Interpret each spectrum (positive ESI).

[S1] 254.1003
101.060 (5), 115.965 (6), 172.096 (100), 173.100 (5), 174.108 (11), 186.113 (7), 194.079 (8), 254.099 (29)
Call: C10H17NNaO5+; most likely C10H17NO5 as [M+Na]+. No structure assigned. Class: Carboxylic acids and derivatives. It comes off at 10.0 min.
Structure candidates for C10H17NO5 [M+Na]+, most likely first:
2-[acetyl(2-acetyloxyethyl)amino]ethyl acetate, CC(=O)OCCN(CCOC(C)=O)C(C)=O: 0.42
(2-acetamido-3-acetyloxybutyl) acetate, CC(=O)NC(COC(C)=O)C(C)OC(C)=O: 0.04
CC(=O)OCC(COC(C)=O)N(C)C(C)=O (in silico): 0.03
not listed: 0.51
Annotated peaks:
m/z 101.060 C5H9O2+
m/z 172.096 C8H14NO3+
m/z 186.113 C9H16NO3+
m/z 194.079 C8H13NNaO3+
m/z 254.099 precursor

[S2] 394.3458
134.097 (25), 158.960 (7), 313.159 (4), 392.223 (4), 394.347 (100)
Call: Tentatively DODPA, CC(C)(C)CC(C)(C)c1ccc(Nc2ccc(C(C)(C)CC(C)(C)C)cc2)cc1 (C28H43N, [M+H]+). It comes off at 11.0 min.
Structure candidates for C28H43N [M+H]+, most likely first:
DODPA, CC(C)(C)CC(C)(C)c1ccc(Nc2ccc(C(C)(C)CC(C)(C)C)cc2)cc1: 0.51
not listed: 0.49
Annotated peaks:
m/z 134.097 C9H12N+
m/z 394.347 precursor

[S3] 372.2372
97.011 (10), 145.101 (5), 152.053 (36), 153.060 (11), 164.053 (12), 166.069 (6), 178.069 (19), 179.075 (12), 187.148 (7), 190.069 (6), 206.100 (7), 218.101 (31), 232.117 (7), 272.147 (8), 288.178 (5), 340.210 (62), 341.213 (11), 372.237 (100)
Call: C23H34NOS+; most likely C23H33NOS as [M+H]+. No structure assigned. Class: Azoles. It comes off at 8.9 min.
Structure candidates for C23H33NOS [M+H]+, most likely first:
C=CCC(CCC(C)=CC=CCCC=Cc1csc(C2CC2C)n1)OC: 0.44
C=CCC(CCC(C)=CC=CCCC=Cc1nc(C2CC2C)cs1)OC: 0.10
not listed: 0.46
Annotated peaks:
m/z 97.011 C5H5S+
m/z 145.101 C11H13+
m/z 152.053 C8H10NS+
m/z 153.060 C8H11NS+•
m/z 164.053 C9H10NS+
m/z 166.069 C9H12NS+
m/z 178.069 C10H12NS+
m/z 179.075 C10H13NS+•
m/z 187.148 C14H19+
m/z 190.069 C11H12NS+
m/z 206.100 C12H16NS+
m/z 218.101 C13H16NS+
m/z 232.117 C14H18NS+
m/z 272.147 C17H22NS+
m/z 288.178 C18H26NS+
m/z 340.210 C22H30NS+
m/z 372.237 precursor

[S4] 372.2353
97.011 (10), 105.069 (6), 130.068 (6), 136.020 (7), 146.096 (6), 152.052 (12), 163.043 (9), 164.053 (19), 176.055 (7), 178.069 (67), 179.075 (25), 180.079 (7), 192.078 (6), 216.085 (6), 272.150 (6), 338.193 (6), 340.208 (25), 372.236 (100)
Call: C23H34NOS+; most likely C23H33NOS as [M+H]+. No structure assigned. It comes off at 8.7 min.
Structure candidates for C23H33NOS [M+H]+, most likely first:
C=CCC(CCC(C)=CC=CCCC=Cc1csc(C2CC2C)n1)OC: 0.39
C=CCC(CCC(C)=CC=CCCC=Cc1nc(C2CC2C)cs1)OC: 0.06
CC=CCC(CCC=CC=CCCC=Cc1csc(C2CC2C)n1)OC (in silico): 0.05
not listed: 0.50
Annotated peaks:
m/z 97.011 C5H5S+
m/z 105.069 C8H9+
m/z 130.068 C6H12NS+
m/z 146.096 C10H12N+
m/z 152.052 C8H10NS+
m/z 164.053 C9H10NS+
m/z 178.069 C10H12NS+
m/z 216.085 C13H14NS+
m/z 338.193 C22H28NS+
m/z 340.208 C22H30NS+
m/z 372.236 precursor

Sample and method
Organism or sample type: Cyanobacteria
MS platform: maXis
Study: Cyanobacteria Plate 32 33 34
